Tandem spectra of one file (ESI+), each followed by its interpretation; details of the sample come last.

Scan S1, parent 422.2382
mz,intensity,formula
67.0546,11,C5H7+
69.0702,15,C5H9+
79.0544,10,C6H7+
81.0700,13,C6H9+
83.0857,25,C6H11+
93.0700,9,C7H9+
97.1012,21,C7H13+
99.0441,9,C5H7O2+
107.0857,12,C8H11+
109.1013,17,C8H13+
111.0804,10,C7H11O+
123.0419,25,
123.0807,8,C8H11O+
125.0599,14,C7H9O2+
125.0964,41,C8H13O+
135.1171,8,C10H15+
143.0706,40,C7H11O3+
155.1069,10,C9H15O2+
157.0863,9,C8H13O3+
171.1014,9,C9H15O3+
173.1174,15,C9H17O3+
175.0967,13,C8H15O4+
177.1280,8,C12H17O+
189.1126,20,C9H17O4+
199.0971,39,C10H15O4+
213.1123,31,C11H17O4+
217.1070,21,C10H17O5+
227.1279,100,C12H19O4+
228.1313,15,
229.1433,34,C12H21O4+
231.1224,11,C11H19O5+
245.1387,25,C12H21O5+
269.1750,13,C15H25O4+
371.2570,8,
387.2014,57,C19H31O8+
388.2041,8,
Result: Best ion formula, uncertain: C19H36NO9+. Retention time: 3.7 min.

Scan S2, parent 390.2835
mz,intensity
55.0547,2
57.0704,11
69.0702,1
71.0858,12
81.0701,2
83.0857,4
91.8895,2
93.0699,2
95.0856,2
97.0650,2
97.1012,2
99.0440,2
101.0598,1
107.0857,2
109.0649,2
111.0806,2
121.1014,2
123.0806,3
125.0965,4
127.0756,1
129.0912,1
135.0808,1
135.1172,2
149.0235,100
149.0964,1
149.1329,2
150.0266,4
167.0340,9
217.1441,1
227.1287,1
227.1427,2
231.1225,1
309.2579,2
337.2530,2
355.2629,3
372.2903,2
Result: Small ions: 71.0858 C5H11+, 57.0704 C4H9+. Retention time: 3.6 min.

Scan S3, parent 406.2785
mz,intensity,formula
59.0496,21,C3H7O+
67.0546,13,C5H7+
71.0495,9,C4H7O+
73.0287,8,C3H5O2+
85.0651,9,C5H9O+
89.0598,25,C4H9O2+
91.8874,9,
91.8897,14,
93.0698,20,C7H9+
97.0649,10,C6H9O+
99.0441,53,C5H7O2+
104.0707,11,C4H10NO2+
109.1013,9,C8H13+
119.0860,9,C9H11+
121.1014,15,C9H13+
125.0963,12,C8H13O+
131.0858,13,C10H11+
133.1012,20,C10H13+
145.1015,17,C11H13+
149.0961,15,C10H13O+
151.1119,15,C10H15O+
159.1169,9,C12H15+
161.0962,11,C11H13O+
179.1068,35,C11H15O2+
199.1491,9,C15H19+
209.1171,9,C12H17O3+
223.1324,14,C13H19O3+
241.1435,56,
267.1585,9,
274.2167,29,C18H28NO+
275.2195,14,
285.1696,16,
325.2529,14,
333.2033,8,
365.8105,10,
406.2787,100,C20H40NO7+ precursor
Result: Best ion formula, uncertain: C20H40NO7+. This scan alone may not settle the call. Retention time: 3.6 min.

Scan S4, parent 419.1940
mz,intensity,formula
59.0496,4,C3H7O+
60.9977,3,
70.9176,4,
71.0494,10,C4H7O+
80.9480,7,
81.0699,6,C6H9+
81.8844,4,
83.0493,5,C5H7O+
90.9767,5,
91.9960,4,
95.0854,6,C7H11+
97.0648,4,C6H9O+
99.0440,32,C5H7O2+
107.0855,8,C8H11+
111.0808,5,C7H11O+
121.1013,6,C9H13+
123.0809,5,C8H11O+
125.0964,7,C8H13O+
133.1014,6,C10H13+
147.0653,8,C6H11O4+
149.0597,5,C9H9O2+
157.1023,5,
188.0686,15,C9H11NNaO2+
194.8139,4,
223.0933,9,C10H16NaO4+
283.0891,11,
294.1096,42,C16H17NNaO3+
345.8727,4,
419.1938,100,C23H28N2NaO4+ precursor
Result: Likely formula C23H28N2O4 ([M+Na]+, ion C23H28N2NaO4+). Another ion of the same compound would help confirm this. Retention time: 3.7 min.

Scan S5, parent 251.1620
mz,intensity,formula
59.0496,2,C3H7O+
71.0494,1,C4H7O+
81.0699,1,C6H9+
83.0492,1,C5H7O+
93.0700,1,C7H9+
95.0491,1,C6H7O+
95.0855,1,C7H11+
97.0648,1,C6H9O+
99.0441,1,C5H7O2+
105.0701,1,C8H9+
107.0856,2,C8H11+
109.0648,1,C7H9O+
109.1012,1,C8H13+
119.0859,1,C9H11+
121.1012,1,C9H13+
123.0418,1,C5H8NaO2+
123.0807,2,C8H11O+
123.1167,1,C9H15+
125.0964,1,C8H13O+
127.1120,1,C8H15O+
133.1013,1,C10H13+
137.0600,2,
147.0805,1,
151.1120,1,C10H15O+
153.0912,2,C9H13O2+
155.1068,1,C9H15O2+
167.1067,1,C10H15O2+
175.1123,1,
203.0958,2,
207.1385,1,
217.1216,1,
229.0747,4,
233.1518,4,C13H22NaO2+
234.1482,1,
247.0858,5,
251.1617,100,C13H24NaO3+ precursor
Result: Best ion formula, uncertain: C13H24NaO3+. This scan alone may not settle the call. Retention time: 3.7 min.

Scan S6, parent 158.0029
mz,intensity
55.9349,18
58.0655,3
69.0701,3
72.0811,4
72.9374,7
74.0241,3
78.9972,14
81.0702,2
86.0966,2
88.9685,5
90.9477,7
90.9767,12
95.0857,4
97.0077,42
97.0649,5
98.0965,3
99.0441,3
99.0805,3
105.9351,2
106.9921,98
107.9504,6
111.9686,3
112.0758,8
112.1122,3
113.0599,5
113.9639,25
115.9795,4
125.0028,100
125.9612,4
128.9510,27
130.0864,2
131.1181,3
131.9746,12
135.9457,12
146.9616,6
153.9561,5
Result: Unknown. Retention time: 3.6 min.

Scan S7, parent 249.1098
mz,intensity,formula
52.9885,1,
59.0495,1,C3H7O+
69.0701,1,C5H9+
71.0494,1,C4H7O+
81.0700,1,C6H9+
83.0855,1,C6H11+
91.8886,1,
93.0699,1,C7H9+
95.0856,1,C7H11+
97.0648,1,C6H9O+
97.1012,1,C7H13+
101.0598,1,C5H9O2+
107.0857,1,C8H11+
109.0649,1,C7H9O+
119.0855,1,C9H11+
121.1014,2,C9H13+
124.0870,2,
125.0905,1,
125.0958,1,C8H13O+
145.1013,1,C11H13+
147.0811,1,C10H11O+
147.1173,2,C11H15+
189.1279,1,
191.1066,1,C12H15O2+
197.9296,1,
231.1411,6,
232.1418,1,
249.1097,100,C12H18NaO4+ precursor
Result: Likely formula C12H18O4 ([M+Na]+, ion C12H18NaO4+). This scan alone may not settle the call. Retention time: 3.5 min.

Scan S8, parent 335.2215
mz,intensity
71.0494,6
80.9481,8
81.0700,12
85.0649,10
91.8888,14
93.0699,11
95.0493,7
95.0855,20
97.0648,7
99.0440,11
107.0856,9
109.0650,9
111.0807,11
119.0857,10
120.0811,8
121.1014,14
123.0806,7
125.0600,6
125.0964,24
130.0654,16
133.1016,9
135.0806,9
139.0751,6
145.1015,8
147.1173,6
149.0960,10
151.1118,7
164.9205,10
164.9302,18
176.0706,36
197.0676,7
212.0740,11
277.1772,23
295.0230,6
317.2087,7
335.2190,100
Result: Small ions: 151.1118 C10H15O+, 149.0960 C10H13O+, 147.1173 C11H15+, 145.1015 C11H13+, 135.0806 C9H11O+, 133.1016 C10H13+, 130.0654 C9H8N+, 125.0964 C8H13O+, 125.0600 C7H9O2+, 123.0806 C8H11O+, 121.1014 C9H13+, 120.0811 C8H10N+, 119.0857 C9H11+, 111.0807 C7H11O+, 109.0650 C7H9O+, 107.0856 C8H11+, 99.0440 C5H7O2+, 97.0648 C6H9O+, 95.0855 C7H11+, 95.0493 C6H7O+, 93.0699 C7H9+, 85.0649 C5H9O+, 81.0700 C6H9+, 71.0494 C4H7O+. Often a marker: 130.0654 (indole methylene), 120.0811 (phenylalanine immonium); isomers are possible. Retention time: 3.6 min.

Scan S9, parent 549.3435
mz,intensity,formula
54.0044,4,
55.9307,5,
58.0418,15,
61.0348,5,
71.0494,7,C4H7O+
73.0287,46,C3H5O2+
80.0548,23,
87.0443,20,C4H7O2+
89.0597,100,
95.0490,9,C6H7O+
96.0444,11,C5H6NO+
102.0676,16,
124.0809,12,
133.0861,52,
133.1014,8,C10H13+
154.8879,6,
160.8967,9,
160.9034,7,
162.0765,7,C6H12NO4+
177.1127,9,
180.1020,8,C10H14NO2+
221.1383,8,
299.1759,9,C18H23N2O2+
300.1832,53,C18H24N2O2+•
301.1872,9,
318.8680,7,
359.3681,8,
388.2854,34,C24H38NO3+
442.8721,7,
476.2583,7,
Result: Likely formula C32H44N4O4 ([M+H]+, ion C32H45N4O4+). This scan alone may not settle the call. Retention time: 3.7 min.

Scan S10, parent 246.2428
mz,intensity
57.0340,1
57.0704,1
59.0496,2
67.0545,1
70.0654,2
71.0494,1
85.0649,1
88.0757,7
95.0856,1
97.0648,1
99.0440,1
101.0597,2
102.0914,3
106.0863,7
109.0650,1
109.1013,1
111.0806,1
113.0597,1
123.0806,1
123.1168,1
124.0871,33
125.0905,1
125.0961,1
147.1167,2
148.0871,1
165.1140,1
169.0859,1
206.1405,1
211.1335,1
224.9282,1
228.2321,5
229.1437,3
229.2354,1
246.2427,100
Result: The ion is C14H32NO2+. Retention time: 3.7 min.

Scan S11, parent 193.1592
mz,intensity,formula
59.0496,3,
69.0702,2,
71.0494,3,
81.0700,6,C6H9+
83.0856,1,
85.0648,2,
89.0598,3,
91.0542,2,
93.0699,15,C7H9+
95.0492,1,
95.0856,5,C7H11+
105.0700,6,C8H9+
107.0856,23,C8H11+
109.0649,2,
109.1014,3,
111.0805,2,
119.0857,18,C9H11+
120.0890,1,
121.1013,3,
123.0807,2,
123.1170,5,C9H15+
129.0202,2,
130.0172,2,
133.1015,31,C10H13+
134.1047,3,
135.0443,4,
135.1171,100,C10H15+
136.1205,11,
137.0964,6,C9H13O+
141.9708,3,
147.1171,4,
149.0600,2,
170.9733,4,
175.1484,36,C13H19+
176.1516,5,
193.1592,14,C13H21O+ precursor
Result: Likely formula C13H20O ([M+H]+, ion C13H21O+). Retention time: 3.7 min.
Structure candidates for C13H20O [M+H]+, most likely first: Ionone, CC(=O)C=CC1C(C)=CCCC1(C)C (0.10) | 1-(3-methyl-6-prop-1-en-2-ylcyclohex-2-en-1-yl)propan-2-one, C=C(C)C1CCC(C)=CC1CC(C)=O (0.05) | pseudoionone, CC(=O)C=CC=C(C)CCC=C(C)C (0.04) | not listed (0.81)

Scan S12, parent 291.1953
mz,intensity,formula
67.0546,11,C5H7+
71.0494,10,C4H7O+
81.0700,22,C6H9+
83.0492,12,C5H7O+
91.0543,11,C7H7+
93.0700,17,C7H9+
95.0855,21,C7H11+
99.0440,11,C5H7O2+
105.0699,15,C8H9+
107.0856,20,C8H11+
109.0649,12,C7H9O+
109.1013,19,C8H13+
119.0857,18,C9H11+
121.1013,22,C9H13+
123.0807,18,C8H11O+
125.0602,10,C7H9O2+
125.0964,20,C8H13O+
127.1119,18,C8H15O+
131.0856,12,C10H11+
133.1014,16,C10H13+
135.0807,12,C9H11O+
135.1169,11,C10H15+
145.1013,14,C11H13+
149.0963,17,C10H13O+
157.1012,11,C12H13+
163.1117,9,C11H15O+
165.0911,11,C10H13O2+
166.0863,11,
168.1022,20,
173.1327,10,C13H17+
189.1278,10,C13H17O+
229.0750,13,
247.0845,27,
273.1849,35,C18H25O2+
274.2166,23,
291.1956,100,C18H27O3+ precursor
Result: Likely formula C18H26O3 ([M+H]+, ion C18H27O3+). Retention time: 3.7 min.

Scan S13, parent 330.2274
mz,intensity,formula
67.0545,7,C5H7+
71.0494,10,C4H7O+
81.0701,6,C6H9+
93.0701,5,C7H9+
95.0855,8,C7H11+
97.0650,4,C6H9O+
99.0806,4,C6H11O+
107.0856,7,C8H11+
109.1013,7,C8H13+
121.1013,13,C9H13+
123.0807,5,C8H11O+
125.0600,11,C7H9O2+
125.0964,4,
127.1120,15,C8H15O+
133.1016,6,C10H13+
135.1173,6,C10H15+
142.1597,4,
144.1385,51,
145.1422,4,
149.0603,4,C9H9O2+
155.1068,9,C9H15O2+
163.1118,11,C11H15O+
169.0864,4,C9H13O3+
181.1224,9,C11H17O2+
184.1336,8,C10H18NO2+
191.1068,7,
197.1179,5,C11H17O3+
202.1446,5,C10H20NO3+
209.1174,100,
210.1208,15,
259.1699,5,C17H23O2+
277.1794,11,C17H25O3+
277.2168,6,
295.1903,65,C17H27O4+
295.2264,8,
296.1934,15,
Result: The ion is C17H32NO5+. Retention time: 3.6 min.

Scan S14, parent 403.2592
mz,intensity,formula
58.0656,4,C3H8N+
69.0339,2,C4H5O+
81.0701,2,C6H9+
90.9767,1,
91.8889,2,
93.0699,1,C7H9+
95.0855,3,C7H11+
97.0650,1,C6H9O+
98.0602,2,C5H8NO+
99.0443,1,C5H7O2+
104.0706,8,C4H10NO2+
107.0858,1,C8H11+
119.0859,1,C9H11+
122.0605,2,C7H8NO+
124.0759,1,C7H10NO+
125.0964,1,C8H13O+
133.1015,2,C10H13+
145.1015,2,C11H13+
147.1171,1,C11H15+
163.1484,2,C12H19+
166.0862,1,C9H12NO2+
168.1024,1,C9H14NO2+
171.1175,1,C13H15+
175.1483,2,C13H19+
239.1793,2,C18H23+
257.1899,3,C18H25O+
272.2007,21,C18H26NO+
273.2041,4,
274.2169,6,C18H28NO+
300.1952,4,C19H26NO2+
301.1993,1,
302.2111,2,C19H28NO2+
317.2226,2,C19H29N2O2+
335.2328,12,C19H31N2O3+
336.2364,2,
403.2590,100,C23H35N2O4+ precursor
Result: Tentatively Mandelicacidbenzylester, CC(C)(NC(=O)C1CCC2C3CCC4NC(=O)C=CC4(C)C3CCC12C)C(=O)O (C23H34N2O4, [M+H]+). Retention time: 3.6 min.
Structure candidates for C23H34N2O4 [M+H]+, most likely first: Mandelicacidbenzylester, CC(C)(NC(=O)C1CCC2C3CCC4NC(=O)C=CC4(C)C3CCC12C)C(=O)O (0.55) | not listed (0.45)

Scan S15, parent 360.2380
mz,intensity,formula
59.0496,12,C3H7O+
71.0494,10,C4H7O+
81.0699,20,C6H9+
83.0856,14,C6H11+
85.0286,16,C4H5O2+
85.0649,11,C5H9O+
91.0542,11,C7H7+
95.0855,18,C7H11+
97.0649,14,C6H9O+
97.1012,11,C7H13+
99.0441,15,C5H7O2+
99.0805,12,C6H11O+
107.0856,13,C8H11+
109.0649,16,C7H9O+
109.1014,17,C8H13+
119.0858,14,C9H11+
121.1014,28,C9H13+
123.0806,25,C8H11O+
125.0963,27,C8H13O+
134.0967,16,
135.0806,10,C9H11O+
137.0962,11,C9H13O+
139.1121,17,C9H15O+
145.1013,11,C11H13+
153.0912,14,C9H13O2+
155.1070,14,C9H15O2+
176.1072,26,C11H14NO+
193.1227,10,C12H17O2+
236.1281,100,
271.1691,14,C18H23O2+
273.1848,25,
289.1799,24,C18H25O3+
291.1953,29,
307.1906,16,C18H27O4+
309.2068,9,
327.1227,14,
Result: The ion is C18H34NO6+. This scan alone may not settle the call. Retention time: 3.6 min.

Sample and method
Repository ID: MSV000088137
